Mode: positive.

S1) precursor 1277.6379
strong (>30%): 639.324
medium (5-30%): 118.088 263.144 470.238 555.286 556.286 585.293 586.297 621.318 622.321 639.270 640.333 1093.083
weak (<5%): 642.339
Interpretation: Tentative composition C60H93N8O22+. This ion alone may not settle the call. Some main peaks are unassigned, so the spectrum may be mixed. RT 3.6 min.

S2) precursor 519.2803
strong (>30%): 116.070 [C5H10NO2+] 120.081 [C8H10N+] 211.144 [C11H19N2O2+] 229.154 [C11H21N2O3+] 239.138 [C12H19N2O3+]
medium (5-30%): 86.096 [C5H12N+] 136.075 [C8H10NO+] 159.092 [C10H11N2+] 206.114 [C7H16N3O4+] 212.143 [C15H18N+] 257.148 [C12H21N2O4+] 263.135 [C9H19N4O5+] 265.084 277.192 [C16H25N2O2+]
Interpretation: Tentative composition C26H39N4O7+. RT 3.6 min.

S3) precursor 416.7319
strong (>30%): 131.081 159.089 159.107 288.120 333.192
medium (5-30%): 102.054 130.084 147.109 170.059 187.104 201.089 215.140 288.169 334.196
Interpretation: Small ions: 131.081 C5H11N2O2+, 102.054 C4H8NO2+. No formula scored well. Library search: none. RT 3.6 min.

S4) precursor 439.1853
strong (>30%): 201.054 [C12H9O3+] 256.060 [C14H10NO4+] 323.090 [C19H15O5+]
medium (5-30%): 147.043 [C9H7O2+] 202.058 204.104 206.115 257.062 291.066 [C18H11O4+] 298.105 309.109 [C14H17N2O6+] 324.094 422.159 [C24H24NO6+ (loss of NH3)] 439.184 [C24H27N2O6+ precursor]
Interpretation: Likely formula C24H26N2O6 ([M+H]+, ion C24H27N2O6+). RT 3.7 min.

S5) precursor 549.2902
strong (>30%): 146.081 [C6H12NO3+] 259.166 [C12H23N2O4+] 263.137
medium (5-30%): 100.076 [C5H10NO+] 116.070 [C5H10NO2+] 120.081 [C8H10N+] 151.075 [C9H11O2+] 213.158 [C11H21N2O2+] 241.156 260.168 287.158 [C13H23N2O5+] 288.167
weak (<5%): 86.094 147.083
Interpretation: Tentative composition C27H41N4O8+. RT 3.7 min.

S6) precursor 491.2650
strong (>30%): 145.061 [C5H9N2O3+] 199.143 [C10H19N2O2+]
medium (5-30%): 120.081 [C8H10N+] 136.073 146.062 167.083 205.099 227.133 262.134 [C17H16N3+] 263.135 355.185 363.186 [C26H23N2+] 364.178 491.260 [C28H35N4O4+ precursor]
Interpretation: Tentative composition C28H35N4O4+. RT 3.7 min.

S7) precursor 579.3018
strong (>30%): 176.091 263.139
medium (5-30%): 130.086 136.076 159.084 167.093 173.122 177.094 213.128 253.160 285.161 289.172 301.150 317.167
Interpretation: Small ions: 136.076 C8H10NO+, 130.086 C6H12NO2+. No formula scored well. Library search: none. RT 3.7 min.

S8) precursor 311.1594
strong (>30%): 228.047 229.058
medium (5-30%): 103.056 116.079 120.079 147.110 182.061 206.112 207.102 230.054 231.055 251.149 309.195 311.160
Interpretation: Tentative composition C15H23N2O5+. This scan alone may not settle the call. Some main peaks are unassigned, so the spectrum may be mixed. RT 3.7 min.

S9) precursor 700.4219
strong (>30%): 169.133 [C9H17N2O+] 185.090 [C6H11N5O2+•] 197.128 [C10H17N2O2+] 233.150 284.159 [C13H22N3O4+] 298.177 429.268
medium (5-30%): 185.128 [C9H17N2O2+] 272.160 430.274 440.287 468.278 516.302 [C23H42N5O8+] 700.418 [C32H58N7O10+ precursor]
Interpretation: Tentative composition C32H58N7O10+. RT 3.8 min.

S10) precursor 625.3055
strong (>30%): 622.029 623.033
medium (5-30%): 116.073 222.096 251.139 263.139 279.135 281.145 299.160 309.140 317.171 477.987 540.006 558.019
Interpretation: Likely formula C29H44N4O11 ([M+H]+, ion C29H45N4O11+). Some main peaks are unassigned, so the spectrum may be mixed. RT 3.8 min.

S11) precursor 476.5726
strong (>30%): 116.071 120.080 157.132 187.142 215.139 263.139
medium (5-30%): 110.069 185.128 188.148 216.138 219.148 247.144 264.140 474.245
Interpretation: Small ions: 120.080 C8H10N+, 116.071 C5H10NO2+. No formula scored well. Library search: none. RT 3.8 min.

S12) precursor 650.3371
strong (>30%): 247.127 263.140 [C14H19N2O3+] 360.213 [C16H30N3O6+] 388.207 [C17H30N3O7+]
medium (5-30%): 116.069 213.161 229.115 [C5H17N4O6+] 241.153 [C10H19N5O2+•] 248.132 250.127 274.142 275.122 342.198 361.218
Interpretation: Likely formula C31H47N5O10 ([M+H]+, ion C31H48N5O10+). RT 3.8 min.

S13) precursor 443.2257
strong (>30%): 114.102 [C5H12N3+] 443.226 [C23H31N4O5+ precursor]
medium (5-30%): 110.071 [C5H8N3+] 120.075 131.128 [C5H15N4+] 175.121 177.063 225.093 227.176 [C12H23N2O2+] 244.095 384.186 425.216 [C23H29N4O4+ (loss of H2O)] 427.216 441.232
Interpretation: Tentative composition C23H31N4O5+. This scan alone may not settle the call. RT 3.8 min.

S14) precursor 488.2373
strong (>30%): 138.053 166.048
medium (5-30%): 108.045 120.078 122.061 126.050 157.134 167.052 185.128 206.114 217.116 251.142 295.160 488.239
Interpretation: Small ions: 157.134 C8H17N2O+, 122.061 C7H8NO+, 108.045 C6H6NO+. No formula scored well. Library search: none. RT 3.9 min.

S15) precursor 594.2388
strong (>30%): 208.065 335.236 [C24H31O+] 353.248 [C24H33O2+] 460.252 478.260
medium (5-30%): 126.022 [C2H8NO3S+] 199.150 [C12H23S+] 227.144 [C16H19O+] 229.156 253.152 317.222 336.241 461.255 479.265
Interpretation: Likely formula C26H43NO10S2 ([M+H]+, ion C26H44NO10S2+). RT 4.0 min.
Chance of each structure for C26H43NO10S2 [M+H]+: CC(CCC(=O)NCCS(=O)(=O)O)C1CCC2C3C(=O)CC4CC(OS(=O)(=O)O)CCC4(C)C3CC(O)C12C (in silico): 0.04; CC(CCC(=O)NCCS(=O)(=O)O)C1CCC2C3C(OS(=O)(=O)O)CC4CC(=O)CCC4(C)C3CC(O)C12C (in silico): 0.03; CC(CCC(=O)NCCS(=O)(=O)O)C1CCC2C3C(O)CC4CC(=O)CCC4(C)C3CC(OS(=O)(=O)O)C12C (in silico): 0.03; other: 0.90

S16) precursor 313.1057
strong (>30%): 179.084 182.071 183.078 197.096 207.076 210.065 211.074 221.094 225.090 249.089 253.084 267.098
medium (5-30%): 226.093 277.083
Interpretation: Composition C18H17O5+; not identified further. This scan alone may not settle the call. RT 4.0 min.

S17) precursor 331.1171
strong (>30%): 207.079 [C15H11O+] 210.068 [C14H10O2+•] 221.095 [C16H13O+] 225.089 249.089 [C17H13O2+ (loss of CH6O4)] 253.085 [C16H13O3+ (loss of C2H6O3)] 267.099
medium (5-30%): 145.064 [C10H9O+] 173.058 179.084 [C14H11+] 183.080 [C13H11O+] 197.095 [C14H13O+] 211.073 271.098
Interpretation: Likely formula C18H18O6 ([M+H]+, ion C18H19O6+). RT 4.0 min.

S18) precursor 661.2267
strong (>30%): 295.095 [C18H15O4+]
medium (5-30%): 267.100 [C17H15O3+] 296.097 313.105 [C18H17O5+]
weak (<5%): 253.085 285.111 297.101
Interpretation: Tentative composition C36H37O12+. RT 4.1 min.

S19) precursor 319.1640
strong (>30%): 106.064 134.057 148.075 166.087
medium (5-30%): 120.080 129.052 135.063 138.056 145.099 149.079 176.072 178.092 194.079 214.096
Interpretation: Tentative composition C17H23N2O4+. This scan alone may not settle the call. RT 4.1 min.

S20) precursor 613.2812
strong (>30%): 337.251 462.266 463.271
medium (5-30%): 208.063 [C7H14NO4S+] 213.158 227.119 [C14H15N2O+] 227.139 [C11H19N2O3+] 319.239 [C19H31N2O2+] 338.255 464.281 480.272 481.282 [C23H45O8S+] 498.292 [C23H48NO6S2+] 536.247
Interpretation: [M+NH4]+ of C26H45NO10S2; a weak lead is 3-Sulfocholyltaurine, CC(CCC(=O)NCCS(=O)(=O)O)C1CCC2C3C(O)CC4CC(OS(=O)(=O)O)CCC4(C)C3CC(O)C12C or something close to it. RT 4.1 min.
Chance of each structure for C26H45NO10S2 [M+NH4]+: 3-Sulfocholyltaurine, CC(CCC(=O)NCCS(=O)(=O)O)C1CCC2C3C(O)CC4CC(OS(=O)(=O)O)CCC4(C)C3CC(O)C12C: 0.28; CC(CCC(=O)NCCS(=O)(=O)O)C1CCC2C3C(OS(=O)(=O)O)CC4CC(O)CCC4(C)C3CC(O)C12C: 0.14; CC(CCC(=O)NCCS(=O)(=O)O)C1CCC2C3C(O)CC4CC(O)CCC4(C)C3CC(OS(=O)(=O)O)C12C (in silico): 0.03; other: 0.55

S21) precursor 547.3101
strong (>30%): 178.085 [C10H12NO2+] 291.169 [C16H23N2O3+]
medium (5-30%): 86.100 116.070 [C5H10NO2+] 156.075 179.088 292.171 319.167
weak (<5%): 180.096 229.151 291.121
Interpretation: Likely formula C28H42N4O7 ([M+H]+, ion C28H43N4O7+). RT 4.1 min.

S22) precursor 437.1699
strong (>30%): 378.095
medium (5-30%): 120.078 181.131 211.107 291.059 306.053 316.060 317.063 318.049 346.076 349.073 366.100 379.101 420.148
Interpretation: Neutral losses: C3H9N to 378.095. No formula scored well. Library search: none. RT 4.1 min.

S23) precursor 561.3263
strong (>30%): 192.101 [C11H14NO2+]
medium (5-30%): 193.106 229.146 305.184 [C17H25N2O3+] 333.180 [C18H25N2O4+] 484.298 [C24H42N3O7+ (loss of C5H3N)]
weak (<5%): 116.071 [C5H10NO2+] 120.084 160.096 190.163 194.106 306.189 334.185 446.263
Interpretation: Likely formula C29H44N4O7 ([M+H]+, ion C29H45N4O7+). RT 4.2 min.

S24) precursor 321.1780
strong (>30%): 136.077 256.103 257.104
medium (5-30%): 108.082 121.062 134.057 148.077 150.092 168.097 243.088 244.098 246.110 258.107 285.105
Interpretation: No formula scored well. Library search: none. RT 4.2 min.

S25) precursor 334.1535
strong (>30%): 130.066 [C9H8N+] 144.081 [C10H10N+]
medium (5-30%): 103.060 105.067 118.067 131.074 132.083 145.087 146.058 146.094 154.067 156.088 210.122 257.109
Interpretation: Likely formula C20H19N3O2 ([M+H]+, ion C20H20N3O2+). RT 4.2 min.

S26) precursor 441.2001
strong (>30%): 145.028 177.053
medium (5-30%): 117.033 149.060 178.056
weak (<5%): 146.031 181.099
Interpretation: [M+H]+ of C24H28N2O6: Diferuloyl putrescine, COc1cc(C=CC(=O)NCCCCNC(=O)C=Cc2ccc(O)c(OC)c2)ccc1O. RT 4.2 min.

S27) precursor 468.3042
strong (>30%): 110.071 [C5H8N3+] 156.076 [C6H10N3O2+]
medium (5-30%): 111.075 145.102 [C11H13+] 157.084 197.137 344.182 [C15H26N3O6+] 468.306 [C24H42N3O6+ precursor]
weak (<5%): 130.070 180.105 240.094 285.163 345.168 453.325
Interpretation: Likely formula C24H41N3O6 ([M+H]+, ion C24H42N3O6+). This scan alone may not settle the call. RT 4.3 min.
Chance of each structure for C24H41N3O6 [M+H]+: CCCCCCCCC1OOC(CCCCCCCC(=O)NC(Cc2cnc[nH]2)C(=O)O)O1 (in silico): 0.13; other: 0.87

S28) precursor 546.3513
strong (>30%): 156.075 [C4H11N3NaO2+] 178.085 [C10H12NO2+] 178.121 [C9H17NNaO+]
medium (5-30%): 110.073 120.080 [C8H10N+] 152.052 159.073 165.094 176.106 263.144 [C19H19O+] 291.134 291.172 308.201 510.331
Interpretation: Tentative composition C28H49N3NaO6+. RT 4.3 min.

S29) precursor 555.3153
strong (>30%): 120.081 [C8H10N+] 233.164 [C14H21N2O+] 261.160 [C15H21N2O2+]
medium (5-30%): 86.093 130.064 [C9H8N+] 156.081 [C11H10N+] 177.096 182.080 [C9H12NO3+] 197.114 [C6H17N2O5+] 229.167 [C10H21N4O2+] 234.169 242.113 [C10H16N3O4+] 295.168 [C20H23O2+] 296.164 [C19H22NO2+]
Interpretation: Tentative composition C30H43N4O6+. RT 4.3 min.

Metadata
Species: Mus musculus
MS platform: maXis
Preparation in this study: Fecal extracts analysed by LC-MS/MS on a maXis qTOF instrument; solvent blanks were run between samples.
Treatment: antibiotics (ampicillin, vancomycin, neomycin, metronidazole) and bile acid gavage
Time: before antibiotics
Material: feces
Method: maXis qTOF, LC-MS/MS
Title: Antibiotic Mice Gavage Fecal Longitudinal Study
Tags: Bile Acids, Gavage Mice, Fecal Longitudinal
